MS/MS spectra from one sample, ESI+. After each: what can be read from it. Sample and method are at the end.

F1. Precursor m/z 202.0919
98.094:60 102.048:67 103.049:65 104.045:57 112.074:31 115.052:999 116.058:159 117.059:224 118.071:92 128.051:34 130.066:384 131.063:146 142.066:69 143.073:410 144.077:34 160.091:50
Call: Ion formula probably C9H16NO2S+. This scan alone may not settle the call. Elutes at 413 s.
Peaks: 142.066: C7H12NS+ (C2H4O2 lost); 115.052: C9H7+ (H9NO2S lost)

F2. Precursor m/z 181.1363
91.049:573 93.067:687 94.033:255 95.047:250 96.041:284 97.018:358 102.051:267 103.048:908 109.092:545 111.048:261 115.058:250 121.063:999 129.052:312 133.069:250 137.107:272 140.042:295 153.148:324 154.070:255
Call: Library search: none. Formula: undetermined. Elutes at 386 s.

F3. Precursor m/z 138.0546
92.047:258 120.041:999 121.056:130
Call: The ion is C7H8NO2+. Elutes at 567 s.

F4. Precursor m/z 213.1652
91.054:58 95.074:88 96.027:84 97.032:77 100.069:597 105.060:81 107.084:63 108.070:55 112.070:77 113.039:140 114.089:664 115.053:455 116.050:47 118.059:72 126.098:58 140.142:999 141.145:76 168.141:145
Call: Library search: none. Formula: undetermined. Losses from the precursor: CH3NO to 168.141. Elutes at 564 s.

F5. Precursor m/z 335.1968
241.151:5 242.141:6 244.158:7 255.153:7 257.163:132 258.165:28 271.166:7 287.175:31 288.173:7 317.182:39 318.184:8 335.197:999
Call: Ion formula probably C18H27N2O4+. Elutes at 538 s.
Possible structures for C18H26N2O4 [M+H]+ (probability): 10% Cc1cc2c3c(c1C)C(C)(C)CCN3C(=O)C(O)N2CC(O)CO; 90% not listed
Peaks: 335.197: precursor; 317.182: C18H25N2O3+ (H2O lost); 287.175: C17H23N2O2+ (CH4O2 lost); 257.163: C16H21N2O+ (C2H6O3 lost)

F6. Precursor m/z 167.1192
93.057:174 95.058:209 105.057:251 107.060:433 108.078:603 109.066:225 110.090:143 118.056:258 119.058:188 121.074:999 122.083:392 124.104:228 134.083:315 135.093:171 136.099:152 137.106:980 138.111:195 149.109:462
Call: Likely formula C9H14N2O ([M+H]+, ion C9H15N2O+). This scan alone may not settle the call. Elutes at 444 s.
Peaks: 137.106: C8H13N2+ (CH2O lost); 135.093: C8H11N2+ (CH4O lost); 121.074: C7H9N2+ (C2H6O lost); 109.066: C7H9O+ (C2H6N2 lost); 107.060: C6H7N2+ (C3H8O lost)

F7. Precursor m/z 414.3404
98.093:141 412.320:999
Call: The ion is C27H44NO2+. Elutes at 667 s.

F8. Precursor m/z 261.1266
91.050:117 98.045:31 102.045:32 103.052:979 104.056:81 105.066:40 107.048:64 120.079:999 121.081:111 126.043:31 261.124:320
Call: Ion formula probably C14H17N2O3+. Elutes at 406 s.
Peaks: 261.124: precursor; 120.079: C8H10N+ (C6H7NO3 lost); 107.048: C7H7O+ (C7H10N2O2 lost); 105.066: C3H9N2O2+ (C11H8O lost); 103.052: C8H7+ (C6H10N2O3 lost); 91.050: C2H7N2O2+ (C12H10O lost)

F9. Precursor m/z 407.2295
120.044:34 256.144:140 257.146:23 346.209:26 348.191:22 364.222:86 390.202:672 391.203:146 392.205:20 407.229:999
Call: Ion formula probably C20H31N4O5+. Elutes at 510 s.
Peaks: 407.229: precursor; 390.202: C20H28N3O5+ (NH3 lost); 364.222: C19H30N3O4+ (HNCO lost); 256.144: C15H18N3O+ (C5H13NO4 lost); 120.044: C7H6NO+

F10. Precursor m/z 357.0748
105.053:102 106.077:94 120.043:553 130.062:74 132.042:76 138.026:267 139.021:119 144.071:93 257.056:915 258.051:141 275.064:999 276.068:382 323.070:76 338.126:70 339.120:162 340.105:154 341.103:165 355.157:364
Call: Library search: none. Tentative formulas, best first: C14H17N2O7S+, score 0.14. By mass alone: 105.053 C4H9O3+. Elutes at 481 s.

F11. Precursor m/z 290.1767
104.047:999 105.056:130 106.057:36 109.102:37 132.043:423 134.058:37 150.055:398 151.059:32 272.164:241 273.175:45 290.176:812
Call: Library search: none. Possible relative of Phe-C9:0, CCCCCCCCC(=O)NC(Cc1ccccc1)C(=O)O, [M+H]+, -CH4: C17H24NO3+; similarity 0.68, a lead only. Tentative formulas, best first: C17H24NO3+, score 0.89. Top candidate: [M+H]+ of C17H23NO3. Assuming C17H24NO3+: peaks explained: 272.164 C17H22NO2+, 150.055 C8H8NO2+, 132.043 C8H6NO+, 105.056 C4H9O3+, 104.047 C7H6N+. Losses from the precursor: H2O to 272.164. Elutes at 750 s.

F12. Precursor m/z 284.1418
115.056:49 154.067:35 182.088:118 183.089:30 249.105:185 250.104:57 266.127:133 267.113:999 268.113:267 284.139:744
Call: Likely metal adduct ion. Elutes at 386 s.

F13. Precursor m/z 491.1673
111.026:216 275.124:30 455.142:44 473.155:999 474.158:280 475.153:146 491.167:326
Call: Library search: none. Tentative formulas, best first: C24H31N2O5S2+, score 0.21. Losses from the precursor: H2O to 473.155. Elutes at 419 s.

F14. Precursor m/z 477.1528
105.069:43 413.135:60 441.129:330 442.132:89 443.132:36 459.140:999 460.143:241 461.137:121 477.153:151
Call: Ion formula probably C25H26NaO8+. Elutes at 749 s.
Peaks: 477.153: precursor; 459.140: C25H24NaO7+ (H2O lost); 413.135: C24H22NaO5+ (CH2O2 + H2O lost)

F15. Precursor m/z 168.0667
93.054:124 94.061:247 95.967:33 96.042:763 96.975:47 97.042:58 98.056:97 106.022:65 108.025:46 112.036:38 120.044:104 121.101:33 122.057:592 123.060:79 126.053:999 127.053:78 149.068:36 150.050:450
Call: Ion formula probably C8H10NO3+. Much of the strong signal is not assigned to this ion. Elutes at 722 s.

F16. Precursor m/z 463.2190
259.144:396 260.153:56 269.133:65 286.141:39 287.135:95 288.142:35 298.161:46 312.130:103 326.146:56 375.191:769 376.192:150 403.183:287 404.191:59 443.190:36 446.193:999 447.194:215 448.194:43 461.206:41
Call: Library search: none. Tentative formulas, best first: C22H31N4O7+, score 0.62; C25H32N2NaO5+, score 0.09. Assuming C22H31N4O7+: fragment formulas: 446.193 C22H28N3O7+, 403.183 C21H27N2O6+, 375.191 C20H27N2O5+, 326.146 C18H20N3O3+. Losses from the precursor: NH3 to 446.193. Elutes at 687 s.

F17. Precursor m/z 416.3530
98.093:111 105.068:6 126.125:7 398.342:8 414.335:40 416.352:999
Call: The ion is C27H46NO2+. Elutes at 659 s.

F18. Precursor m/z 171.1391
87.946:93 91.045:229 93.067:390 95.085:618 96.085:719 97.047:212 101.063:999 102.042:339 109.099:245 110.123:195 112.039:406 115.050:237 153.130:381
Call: Ion formula probably C10H19O2+. This scan alone may not settle the call. Much of the strong signal is not assigned to this ion. Elutes at 653 s.

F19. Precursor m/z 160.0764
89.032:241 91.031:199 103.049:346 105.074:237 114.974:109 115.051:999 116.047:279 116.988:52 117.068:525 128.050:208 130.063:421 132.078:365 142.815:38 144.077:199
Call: Likely formula C10H9NO ([M+H]+, ion C10H10NO+). Much of the strong signal is not assigned to this ion. Elutes at 637 s.

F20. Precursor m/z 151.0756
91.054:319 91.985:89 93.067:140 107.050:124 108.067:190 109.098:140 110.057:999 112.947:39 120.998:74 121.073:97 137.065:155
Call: Likely formula C9H10O2 ([M+H]+, ion C9H11O2+). Much of the strong signal is not assigned to this ion. Elutes at 412 s.

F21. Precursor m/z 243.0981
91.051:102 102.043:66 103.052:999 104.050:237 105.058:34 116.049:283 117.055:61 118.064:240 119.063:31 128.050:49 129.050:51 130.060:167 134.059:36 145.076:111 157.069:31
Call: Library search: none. Tentative formulas, best first: C10H15N2O5+, score 0.44. Elutes at 588 s.

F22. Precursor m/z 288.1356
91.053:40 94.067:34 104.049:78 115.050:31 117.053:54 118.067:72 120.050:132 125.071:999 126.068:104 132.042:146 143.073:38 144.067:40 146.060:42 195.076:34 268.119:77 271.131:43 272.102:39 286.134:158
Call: Ion formula probably C15H18N3O3+. This scan alone may not settle the call. Elutes at 503 s.
Peaks: 146.060: C9H8NO+ (C6H10N2O2 lost); 132.042: C8H6NO+ (C7H12N2O2 lost); 125.071: C6H9N2O+ (C9H9NO2 lost); 104.049: C7H6N+ (C8H12N2O3 lost)

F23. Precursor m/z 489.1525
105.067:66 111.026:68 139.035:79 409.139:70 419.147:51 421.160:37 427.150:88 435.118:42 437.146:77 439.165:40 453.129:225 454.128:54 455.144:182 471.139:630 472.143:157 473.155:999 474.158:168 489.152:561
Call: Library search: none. Tentative formulas, best first: C24H29N2O5S2+, score 0.45. Losses from the precursor: H2O to 471.139, 2 H2O to 453.129. Elutes at 725 s.

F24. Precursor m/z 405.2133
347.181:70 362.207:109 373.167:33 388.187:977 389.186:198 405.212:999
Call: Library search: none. Tentative formulas, best first: C18H30N4NaO5+, score 0.09. Losses from the precursor: NH3 to 388.187, HNCO to 362.207. Elutes at 500 s.

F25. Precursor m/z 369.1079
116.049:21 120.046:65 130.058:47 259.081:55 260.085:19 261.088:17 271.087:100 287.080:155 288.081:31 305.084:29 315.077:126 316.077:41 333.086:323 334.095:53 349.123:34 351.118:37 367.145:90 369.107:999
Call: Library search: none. Formula: undetermined. Losses from the precursor: 2 H2O to 333.086, 3 H2O to 315.077. Elutes at 502 s.

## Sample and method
Organism: Streptomyces
MS platform: micrOTOF-Q II
Medium: A1 liquid medium
Extract: ethyl acetate
Method: C18 reverse phase, ESI positive, micrOTOF-Q II
Material: bacterial culture extract
Insecticidal activity class: C
Setting: deep sea
Project: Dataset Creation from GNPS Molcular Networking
